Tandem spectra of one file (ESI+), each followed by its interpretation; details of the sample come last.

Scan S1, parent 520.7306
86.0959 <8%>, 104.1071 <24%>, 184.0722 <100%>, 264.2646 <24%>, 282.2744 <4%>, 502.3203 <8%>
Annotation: Fragments with one fitting formula: 104.1071 C5H14NO+, 86.0959 C5H12N+. The spectrum may be mixed. RT = 3.0 min

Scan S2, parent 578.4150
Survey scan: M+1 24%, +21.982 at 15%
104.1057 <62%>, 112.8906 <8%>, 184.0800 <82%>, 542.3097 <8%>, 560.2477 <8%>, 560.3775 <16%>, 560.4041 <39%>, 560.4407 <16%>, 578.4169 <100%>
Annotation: Best ion formula, uncertain: C30H61NO7P+. RT = 3.0 min.
Peak assignments: 104.1057: C5H14NO+; 560.4041: C30H59NO6P+ loss of H2O; 578.4169: precursor

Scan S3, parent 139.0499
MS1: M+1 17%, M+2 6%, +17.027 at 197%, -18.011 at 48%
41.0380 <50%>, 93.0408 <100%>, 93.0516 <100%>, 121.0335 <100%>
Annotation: Best ion formula, uncertain: C6H7N2O2+. Some main peaks are unassigned, so the spectrum may be mixed. RT = 3.1 min

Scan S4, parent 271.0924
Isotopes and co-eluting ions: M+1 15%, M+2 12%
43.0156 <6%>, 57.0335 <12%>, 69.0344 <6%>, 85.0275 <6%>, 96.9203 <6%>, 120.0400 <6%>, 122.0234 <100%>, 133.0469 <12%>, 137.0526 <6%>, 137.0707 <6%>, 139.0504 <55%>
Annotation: C11H15N2O6+; most likely C11H14N2O6 as [M+H]+. No structure assigned. RT = 3.1 min.
Peak assignments: 57.0335: C3H5O+; 69.0344: C4H5O+; 85.0275: C4H5O2+; 122.0234: C6H4NO2+; 137.0707: C7H9N2O+; 139.0504: C6H7N2O2+

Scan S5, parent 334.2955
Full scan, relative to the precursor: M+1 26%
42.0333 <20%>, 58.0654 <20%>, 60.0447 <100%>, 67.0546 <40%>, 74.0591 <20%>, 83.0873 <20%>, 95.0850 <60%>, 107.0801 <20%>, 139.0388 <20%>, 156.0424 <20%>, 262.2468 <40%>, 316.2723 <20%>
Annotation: Best ion formula, uncertain: C18H40NO4+. This scan alone may not settle the call. RT = 3.1 min.
Peak assignments: 42.0333: C2H4N+; 58.0654: C3H8N+; 60.0447: C2H6NO+; 67.0546: C5H7+; 74.0591: C3H8NO+; 95.0850: C7H11+

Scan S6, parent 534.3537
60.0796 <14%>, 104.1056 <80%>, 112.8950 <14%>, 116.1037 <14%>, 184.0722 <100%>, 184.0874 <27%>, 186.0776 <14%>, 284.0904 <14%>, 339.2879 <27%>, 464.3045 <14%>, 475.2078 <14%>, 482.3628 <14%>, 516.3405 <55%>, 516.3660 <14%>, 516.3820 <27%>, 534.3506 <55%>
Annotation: Tentatively the lipid LPC 19:2 (C27H52NO7P, [M+H]+). The spectrum may be mixed. RT = 3.1 min.
Peak assignments: 60.0796: C3H10N+; 104.1056: C5H14NO+; 184.0722: C5H15NO4P+; 339.2879: C21H39O3+; 516.3405: C27H51NO6P+ loss of H2O; 534.3506: precursor

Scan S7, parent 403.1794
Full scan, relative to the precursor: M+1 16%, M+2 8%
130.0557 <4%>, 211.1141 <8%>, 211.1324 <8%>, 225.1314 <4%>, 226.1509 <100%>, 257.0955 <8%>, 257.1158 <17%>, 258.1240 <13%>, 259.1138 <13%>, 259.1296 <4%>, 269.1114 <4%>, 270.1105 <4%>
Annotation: Ranked ion formulas (unconfirmed): C20H27N4O3S+, score 0.36. RT = 3.0 min

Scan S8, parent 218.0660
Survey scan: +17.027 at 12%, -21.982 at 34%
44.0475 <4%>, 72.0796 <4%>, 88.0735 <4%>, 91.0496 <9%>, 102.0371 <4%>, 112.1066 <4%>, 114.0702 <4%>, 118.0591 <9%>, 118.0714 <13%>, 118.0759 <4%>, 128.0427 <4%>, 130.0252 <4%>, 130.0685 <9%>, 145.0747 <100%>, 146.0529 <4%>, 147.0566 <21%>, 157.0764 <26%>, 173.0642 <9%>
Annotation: Best ion formula, uncertain: C9H8N5O2+. Another ion of the same compound would help confirm this. Some main peaks are unassigned, so the spectrum may be mixed. RT = 3.0 min

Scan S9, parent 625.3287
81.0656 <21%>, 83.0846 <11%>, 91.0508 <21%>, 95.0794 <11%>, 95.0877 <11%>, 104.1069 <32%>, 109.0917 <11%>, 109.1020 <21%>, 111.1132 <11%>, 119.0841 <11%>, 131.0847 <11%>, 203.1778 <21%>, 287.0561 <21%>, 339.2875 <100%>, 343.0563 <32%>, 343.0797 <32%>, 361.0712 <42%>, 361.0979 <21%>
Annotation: Fragments with one fitting formula: 109.1020 C8H13+, 104.1069 C5H14NO+, 83.0846 C6H11+. The spectrum may be mixed. RT = 3.1 min

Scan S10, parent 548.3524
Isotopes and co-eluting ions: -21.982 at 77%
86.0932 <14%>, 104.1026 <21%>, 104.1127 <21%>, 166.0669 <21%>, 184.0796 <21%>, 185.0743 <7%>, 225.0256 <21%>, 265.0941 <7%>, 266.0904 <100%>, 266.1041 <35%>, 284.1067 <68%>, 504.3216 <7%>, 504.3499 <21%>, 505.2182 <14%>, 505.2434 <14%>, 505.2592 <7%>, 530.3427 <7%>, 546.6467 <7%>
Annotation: Best ion formula, uncertain: C28H53NO7P+. The selected precursor is its M+2 isotope peak. RT = 3.1 min

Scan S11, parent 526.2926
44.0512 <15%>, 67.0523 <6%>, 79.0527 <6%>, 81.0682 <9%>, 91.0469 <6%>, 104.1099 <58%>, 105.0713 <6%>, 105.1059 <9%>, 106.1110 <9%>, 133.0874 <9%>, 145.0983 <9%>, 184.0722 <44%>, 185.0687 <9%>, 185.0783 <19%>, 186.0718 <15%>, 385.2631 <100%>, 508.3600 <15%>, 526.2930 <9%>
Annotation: Tentatively the lipid LPE 22:6 (C27H44NO7P, [M+H]+). This scan alone may not settle the call. The spectrum may be mixed. RT = 3.1 min.
Peak assignments: 79.0527: C6H7+; 184.0722: C5H15NO4P+; 526.2930: precursor

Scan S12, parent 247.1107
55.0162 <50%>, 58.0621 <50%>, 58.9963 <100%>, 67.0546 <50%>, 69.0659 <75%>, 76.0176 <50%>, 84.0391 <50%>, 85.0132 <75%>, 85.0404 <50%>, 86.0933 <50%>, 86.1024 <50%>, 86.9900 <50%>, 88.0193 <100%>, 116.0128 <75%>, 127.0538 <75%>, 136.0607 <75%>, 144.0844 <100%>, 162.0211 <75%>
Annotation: Fragments with one fitting formula: 85.0404 C3H5N2O+, 67.0546 C5H7+. RT = 3.0 min

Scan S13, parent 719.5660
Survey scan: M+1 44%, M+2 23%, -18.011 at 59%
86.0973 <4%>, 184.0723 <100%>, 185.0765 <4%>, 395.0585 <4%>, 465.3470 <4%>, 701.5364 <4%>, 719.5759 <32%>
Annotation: C39H80N2O7P+; most likely C39H79N2O7P as [M+H]+. No structure assigned. RT = 3.1 min.
Peak assignments: 86.0973: C5H12N+; 184.0723: C5H15NO4P+; 465.3470: C23H50N2O5P+; 719.5759: precursor

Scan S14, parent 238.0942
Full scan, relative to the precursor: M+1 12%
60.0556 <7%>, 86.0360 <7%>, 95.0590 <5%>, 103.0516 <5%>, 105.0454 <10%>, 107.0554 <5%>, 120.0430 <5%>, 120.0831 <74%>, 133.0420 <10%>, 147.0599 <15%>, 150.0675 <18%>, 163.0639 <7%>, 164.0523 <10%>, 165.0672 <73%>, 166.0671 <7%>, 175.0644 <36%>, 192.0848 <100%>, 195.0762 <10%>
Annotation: Best ion formula, uncertain: C9H12N5O3+. RT = 3.1 min

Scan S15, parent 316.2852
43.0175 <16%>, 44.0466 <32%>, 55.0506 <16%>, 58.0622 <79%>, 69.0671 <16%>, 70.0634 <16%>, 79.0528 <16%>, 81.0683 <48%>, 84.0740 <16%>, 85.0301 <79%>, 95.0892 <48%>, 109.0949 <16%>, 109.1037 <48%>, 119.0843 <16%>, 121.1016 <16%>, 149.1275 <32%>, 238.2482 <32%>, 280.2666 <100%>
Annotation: Best ion formula, uncertain: C18H38NO3+. This spectrum alone may not be enough to confirm it. Some main peaks are unassigned, so the spectrum may be mixed. The spectrum may be mixed. RT = 3.0 min

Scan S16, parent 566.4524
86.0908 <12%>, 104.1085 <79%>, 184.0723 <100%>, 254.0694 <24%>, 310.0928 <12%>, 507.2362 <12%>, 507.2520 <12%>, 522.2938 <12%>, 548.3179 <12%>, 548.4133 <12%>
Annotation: Best ion formula, uncertain: C30H65NO6P+. This scan alone may not settle the call. The spectrum may be mixed. RT = 3.1 min

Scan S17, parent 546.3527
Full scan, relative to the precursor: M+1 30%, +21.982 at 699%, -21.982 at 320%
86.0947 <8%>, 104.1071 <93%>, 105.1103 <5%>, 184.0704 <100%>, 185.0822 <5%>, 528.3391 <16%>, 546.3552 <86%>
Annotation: Composition C28H53NO7P+; not identified further. RT = 3.1 min.
Peak assignments: 104.1071: C5H14NO+; 185.0822: C9H13O4+; 528.3391: C28H51NO6P+ loss of H2O; 546.3552: precursor

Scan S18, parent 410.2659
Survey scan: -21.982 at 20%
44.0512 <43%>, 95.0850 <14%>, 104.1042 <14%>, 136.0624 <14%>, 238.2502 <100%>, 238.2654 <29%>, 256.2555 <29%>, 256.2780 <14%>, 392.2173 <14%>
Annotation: Best ion formula, uncertain: C19H41NO6P+. RT = 3.1 min

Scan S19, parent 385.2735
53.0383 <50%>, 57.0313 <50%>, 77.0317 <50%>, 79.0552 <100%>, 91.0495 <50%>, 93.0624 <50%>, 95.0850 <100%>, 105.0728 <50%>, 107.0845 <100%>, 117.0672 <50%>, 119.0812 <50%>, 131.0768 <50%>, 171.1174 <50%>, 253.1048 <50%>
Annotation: Composition C25H37O3+; not identified further. This scan alone may not settle the call. Some main peaks are unassigned, so the spectrum may be mixed. RT = 3.1 min

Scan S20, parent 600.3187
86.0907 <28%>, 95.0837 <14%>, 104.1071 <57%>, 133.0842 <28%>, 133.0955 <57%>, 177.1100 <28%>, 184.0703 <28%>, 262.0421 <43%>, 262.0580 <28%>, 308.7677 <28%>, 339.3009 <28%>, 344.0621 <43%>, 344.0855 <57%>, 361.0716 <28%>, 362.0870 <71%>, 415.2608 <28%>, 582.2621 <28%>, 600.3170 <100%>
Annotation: Fragments with one fitting formula: 133.0955 C5H13N2O2+, 104.1071 C5H14NO+. The spectrum may be mixed. RT = 3.0 min

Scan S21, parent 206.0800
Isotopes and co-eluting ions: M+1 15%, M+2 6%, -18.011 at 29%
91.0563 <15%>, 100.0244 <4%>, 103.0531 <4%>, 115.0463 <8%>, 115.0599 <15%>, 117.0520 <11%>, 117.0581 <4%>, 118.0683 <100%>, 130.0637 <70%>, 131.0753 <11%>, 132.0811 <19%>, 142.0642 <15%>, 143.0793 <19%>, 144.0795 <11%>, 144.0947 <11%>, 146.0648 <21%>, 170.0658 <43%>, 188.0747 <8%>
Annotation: Composition C11H12NO3+; not identified further. This scan alone may not settle the call. Some main peaks are unassigned, so the spectrum may be mixed. RT = 3.0 min

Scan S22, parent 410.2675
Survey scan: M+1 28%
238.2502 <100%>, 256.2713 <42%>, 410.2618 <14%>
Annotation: Best ion formula, uncertain: C19H41NO6P+. This scan alone may not settle the call. RT = 3.1 min

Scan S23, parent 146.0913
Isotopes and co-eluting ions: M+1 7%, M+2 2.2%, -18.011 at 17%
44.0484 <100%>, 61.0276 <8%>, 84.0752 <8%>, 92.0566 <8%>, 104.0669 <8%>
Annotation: Fragments with one fitting formula: 61.0276 C2H5O2+, 44.0484 C2H6N+. Ranked ion formulas (unconfirmed): C5H12N3O2+, score 0.25. RT = 3.1 min

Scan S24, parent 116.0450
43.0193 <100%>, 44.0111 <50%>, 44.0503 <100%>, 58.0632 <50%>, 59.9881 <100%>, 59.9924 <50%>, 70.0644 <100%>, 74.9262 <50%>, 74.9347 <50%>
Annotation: Best ion formula, uncertain: C3H6N3O2+. Possibly formed in the source. Some main peaks are unassigned, so the spectrum may be mixed. RT = 3.0 min

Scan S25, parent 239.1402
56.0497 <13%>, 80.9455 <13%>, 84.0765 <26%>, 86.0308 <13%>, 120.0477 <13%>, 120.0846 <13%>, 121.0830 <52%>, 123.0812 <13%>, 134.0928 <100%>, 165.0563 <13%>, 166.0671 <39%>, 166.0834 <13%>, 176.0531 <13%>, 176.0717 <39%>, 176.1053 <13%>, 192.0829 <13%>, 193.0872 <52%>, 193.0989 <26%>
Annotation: Fragments with one fitting formula: 123.0812 C8H11O+, 56.0497 C3H6N+. The spectrum may be mixed. RT = 3.1 min

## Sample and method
Source: Homo sapiens
MS platform: ABI Sciex 6600 TripleTOF
Study design: Untargeted metabolomics of wild-type and circLARP2-deficient (CRISPR knockout) PLC hepatocellular carcinoma cells. The study asks how loss of this circular RNA changes cellular metabolism and lipid content.
Genotype: circLARP2 knockout
Material: Cultured cells
Strain: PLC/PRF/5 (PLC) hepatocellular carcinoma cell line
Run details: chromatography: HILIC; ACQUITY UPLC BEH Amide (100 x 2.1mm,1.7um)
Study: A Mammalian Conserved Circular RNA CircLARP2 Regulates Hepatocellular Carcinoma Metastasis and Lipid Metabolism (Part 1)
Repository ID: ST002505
